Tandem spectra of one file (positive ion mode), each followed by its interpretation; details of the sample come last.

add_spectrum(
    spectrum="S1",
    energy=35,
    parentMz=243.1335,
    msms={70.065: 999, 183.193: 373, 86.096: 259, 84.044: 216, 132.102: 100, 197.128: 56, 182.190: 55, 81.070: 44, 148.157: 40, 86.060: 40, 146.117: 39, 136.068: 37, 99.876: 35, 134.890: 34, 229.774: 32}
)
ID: Likely formula C11H18N2O4 ([M+H]+, ion C11H19N2O4+). Class: Carboxylic acids and derivatives. Confidence 0.85. The spectrum may be mixed. Retention 184 s.

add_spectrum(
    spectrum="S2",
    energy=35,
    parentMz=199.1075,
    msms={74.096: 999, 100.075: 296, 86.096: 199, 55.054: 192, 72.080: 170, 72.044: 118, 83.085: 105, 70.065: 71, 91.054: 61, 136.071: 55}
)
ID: Likely formula C9H14N2O3 ([M+H]+, ion C9H15N2O3+). Confidence 0.75. The spectrum may be mixed. Retention 170 s.

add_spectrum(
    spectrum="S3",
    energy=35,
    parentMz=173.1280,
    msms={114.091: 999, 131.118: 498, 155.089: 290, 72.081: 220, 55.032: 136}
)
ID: Peaks explained: 131.118 C6H15N2O+, 114.091 C6H12NO+, 72.081 C4H10N+. Likely formula C8H16N2O2 ([M+H]+, ion C8H17N2O2+). Class: Carboxylic acids and derivatives. Confidence 0.89. The spectrum may be mixed. Retention 173 s.

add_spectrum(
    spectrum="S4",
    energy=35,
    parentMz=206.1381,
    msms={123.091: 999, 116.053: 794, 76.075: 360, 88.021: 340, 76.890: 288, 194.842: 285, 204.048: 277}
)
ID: Ion formula C9H20NO4+; adduct and structure open. This scan alone may not settle the call. Much of the strong signal is not assigned to this ion. Retention 176 s.

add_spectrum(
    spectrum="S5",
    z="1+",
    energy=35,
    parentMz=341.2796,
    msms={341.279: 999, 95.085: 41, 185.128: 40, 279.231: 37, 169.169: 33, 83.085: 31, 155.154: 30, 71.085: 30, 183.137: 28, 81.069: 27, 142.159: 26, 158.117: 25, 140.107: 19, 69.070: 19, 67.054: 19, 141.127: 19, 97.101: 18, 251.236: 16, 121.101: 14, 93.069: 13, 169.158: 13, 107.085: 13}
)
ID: Ion formula C19H37N2O3+; adduct and structure open. This scan alone may not settle the call. Confidence 0.94. Retention 169 s.

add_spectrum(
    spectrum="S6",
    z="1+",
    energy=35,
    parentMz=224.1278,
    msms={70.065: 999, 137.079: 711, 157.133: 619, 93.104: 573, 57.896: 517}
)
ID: Ion formula probably C12H18NO3+. Much of the strong signal is not assigned to this ion. Retention 170 s.

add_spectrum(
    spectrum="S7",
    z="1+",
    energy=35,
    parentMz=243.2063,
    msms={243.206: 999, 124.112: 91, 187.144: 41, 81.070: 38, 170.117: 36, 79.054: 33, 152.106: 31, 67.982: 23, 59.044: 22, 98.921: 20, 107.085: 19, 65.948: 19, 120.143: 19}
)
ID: Fragments: 187.144 C9H19N2O2+, 170.117 C9H16NO2+, 124.112 C8H14N+, 107.085 C8H11+, 81.070 C6H9+, 79.054 C6H7+. Ion formula probably C13H27N2O2+. Confidence 0.83. Retention 175 s.
Candidates for C13H26N2O2 [M+H]+, with the chance of each: tert-butyl 1,5-diaminocyclooctane-1-carboxylate, CC(C)(C)OC(=O)C1(N)CCCC(N)CCC1, p=0.16; tert-butyl 2-amino-2-[3-(aminomethyl)cyclohexyl]acetate, CC(C)(C)OC(=O)C(N)C1CCCC(CN)C1, p=0.08; something else, p=0.76

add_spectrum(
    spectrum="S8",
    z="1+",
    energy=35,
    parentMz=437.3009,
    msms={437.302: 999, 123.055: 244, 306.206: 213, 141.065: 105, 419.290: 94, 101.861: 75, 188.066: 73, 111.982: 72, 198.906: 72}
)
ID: Likely formula C24H40N2O5 ([M+H]+, ion C24H41N2O5+). This scan alone may not settle the call. Confidence 0.71. Retention 170 s.

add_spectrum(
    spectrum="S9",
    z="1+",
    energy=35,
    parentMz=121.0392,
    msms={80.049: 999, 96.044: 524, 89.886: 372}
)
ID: Ion formula C6H5N2O+; adduct and structure open. This scan alone may not settle the call. Much of the strong signal is not assigned to this ion. Retention 173 s.

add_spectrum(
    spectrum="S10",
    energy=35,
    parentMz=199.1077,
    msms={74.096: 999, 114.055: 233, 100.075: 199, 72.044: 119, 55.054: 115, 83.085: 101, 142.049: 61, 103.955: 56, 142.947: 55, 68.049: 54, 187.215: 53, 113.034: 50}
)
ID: Likely formula C9H14N2O3 ([M+H]+, ion C9H15N2O3+). Confidence 0.74. Retention 176 s.

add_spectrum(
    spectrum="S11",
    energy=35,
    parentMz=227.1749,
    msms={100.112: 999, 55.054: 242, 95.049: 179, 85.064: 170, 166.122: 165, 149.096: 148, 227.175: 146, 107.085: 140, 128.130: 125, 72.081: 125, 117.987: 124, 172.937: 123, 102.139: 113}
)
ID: Ion formula C12H23N2O2+; adduct and structure open. This scan alone may not settle the call. Confidence 0.96. Retention 174 s.

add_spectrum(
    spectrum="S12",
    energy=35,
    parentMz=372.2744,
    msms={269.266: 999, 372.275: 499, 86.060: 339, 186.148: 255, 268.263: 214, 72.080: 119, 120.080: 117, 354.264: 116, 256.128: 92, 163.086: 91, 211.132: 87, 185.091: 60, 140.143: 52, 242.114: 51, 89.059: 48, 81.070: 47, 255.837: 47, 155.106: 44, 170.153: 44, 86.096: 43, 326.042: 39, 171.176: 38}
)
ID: Ion formula probably C20H38NO5+. This scan alone may not settle the call. Retention 185 s.

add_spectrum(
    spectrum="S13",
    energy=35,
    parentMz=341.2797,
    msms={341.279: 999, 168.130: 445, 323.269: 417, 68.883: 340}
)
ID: Ion formula probably C19H37N2O3+. This scan alone may not settle the call. Retention 179 s.

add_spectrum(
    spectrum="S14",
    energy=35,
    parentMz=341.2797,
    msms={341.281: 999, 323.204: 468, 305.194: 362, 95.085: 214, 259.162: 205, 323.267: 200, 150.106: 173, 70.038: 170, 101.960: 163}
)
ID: Ion formula C19H37N2O3+; adduct and structure open. This scan alone may not settle the call. The spectrum may be mixed. Retention 175 s.

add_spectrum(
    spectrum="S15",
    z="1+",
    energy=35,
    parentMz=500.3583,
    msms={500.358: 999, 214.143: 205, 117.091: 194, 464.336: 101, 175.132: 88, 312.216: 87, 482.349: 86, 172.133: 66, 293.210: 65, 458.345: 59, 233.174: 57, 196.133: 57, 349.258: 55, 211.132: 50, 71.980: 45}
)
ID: Ion formula probably C27H50NO7+. This scan alone may not settle the call. Confidence 0.84. Retention 182 s.

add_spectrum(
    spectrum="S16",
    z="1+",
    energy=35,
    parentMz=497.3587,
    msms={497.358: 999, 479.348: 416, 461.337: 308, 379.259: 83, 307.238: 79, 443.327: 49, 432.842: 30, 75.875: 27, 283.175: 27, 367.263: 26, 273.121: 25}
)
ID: Ion formula probably C27H49N2O6+. Confidence 0.77. Retention 182 s.

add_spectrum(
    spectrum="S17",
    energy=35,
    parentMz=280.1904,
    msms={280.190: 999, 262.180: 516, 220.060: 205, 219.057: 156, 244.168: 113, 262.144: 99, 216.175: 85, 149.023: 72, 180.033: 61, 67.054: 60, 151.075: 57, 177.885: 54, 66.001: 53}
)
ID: Ion formula probably C16H26NO3+. Confidence 0.82. Retention 170 s.
Candidates for C16H25NO3 [M+H]+, with the chance of each: Serratine, CC1(O)CC(O)C23CCCN4CCCC42C(=O)CC3C1, p=0.16; CC1CC(O)C23CCCN4CCCC42C(=O)CC3C1O, p=0.11; CC1CC2CC(=O)C3CCCN4CCC(O)C2(O)C34C1, p=0.06; CC1CC2CC(=O)C3(O)CCCN4CCCC23C4(O)C1, p=0.05; something else, p=0.62

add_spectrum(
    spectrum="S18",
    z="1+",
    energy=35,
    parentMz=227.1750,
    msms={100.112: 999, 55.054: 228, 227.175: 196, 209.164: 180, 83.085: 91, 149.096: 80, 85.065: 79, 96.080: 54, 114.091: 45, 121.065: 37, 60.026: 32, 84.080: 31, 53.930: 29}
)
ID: Peaks explained: 209.164 C12H21N2O+, 149.096 C10H13O+, 100.112 C6H14N+, 85.065 C5H9O+, 83.085 C6H11+, 55.054 C4H7+. Ion formula probably C12H23N2O2+. Confidence 0.86. Retention 171 s.

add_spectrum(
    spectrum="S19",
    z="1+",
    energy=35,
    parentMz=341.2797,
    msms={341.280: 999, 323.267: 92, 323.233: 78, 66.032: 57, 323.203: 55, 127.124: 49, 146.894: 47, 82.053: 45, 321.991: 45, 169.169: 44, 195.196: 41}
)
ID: Ion formula C19H37N2O3+; adduct and structure open. This scan alone may not settle the call. Retention 172 s.

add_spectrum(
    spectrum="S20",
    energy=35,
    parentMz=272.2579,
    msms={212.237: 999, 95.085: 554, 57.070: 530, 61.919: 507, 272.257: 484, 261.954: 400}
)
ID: Fragments: 212.237 C14H30N+, 95.085 C7H11+. Likely formula C16H33NO2 ([M+H]+, ion C16H34NO2+). Confidence 0.71. Retention 176 s.
Candidates for C16H33NO2 [M+H]+, with the chance of each: 2-(Dodecyldimethylammonio)acetate, CCCCCCCCCCCC[N+](C)(C)CC(=O)[O-], p=0.30; something else, p=0.70

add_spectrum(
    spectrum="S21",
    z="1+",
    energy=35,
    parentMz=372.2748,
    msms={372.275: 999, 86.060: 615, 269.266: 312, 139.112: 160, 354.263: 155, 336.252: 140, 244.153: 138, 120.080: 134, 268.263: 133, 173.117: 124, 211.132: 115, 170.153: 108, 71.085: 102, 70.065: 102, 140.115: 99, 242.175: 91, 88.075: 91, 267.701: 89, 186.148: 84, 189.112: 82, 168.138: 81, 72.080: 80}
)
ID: Ion formula probably C20H38NO5+. This scan alone may not settle the call. Confidence 0.73. Retention 181 s.

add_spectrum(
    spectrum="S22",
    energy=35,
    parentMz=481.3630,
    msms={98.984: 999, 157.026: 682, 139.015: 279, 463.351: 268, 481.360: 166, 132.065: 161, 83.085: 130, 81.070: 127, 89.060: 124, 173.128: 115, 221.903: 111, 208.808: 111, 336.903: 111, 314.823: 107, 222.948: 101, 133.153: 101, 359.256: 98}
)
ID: Mass differences fit H2O to 463.351. Retention 173 s.

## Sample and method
Organism: Homo sapiens
Mass spectrometer: Obitrap ID-X Tribrid
Time: 872 days post-mortem
Material: tibial bone
Method: HILIC, positive ESI, metabolomics
Clinical group: deceased body donor
Decomposition stage: Skeletonised
Project: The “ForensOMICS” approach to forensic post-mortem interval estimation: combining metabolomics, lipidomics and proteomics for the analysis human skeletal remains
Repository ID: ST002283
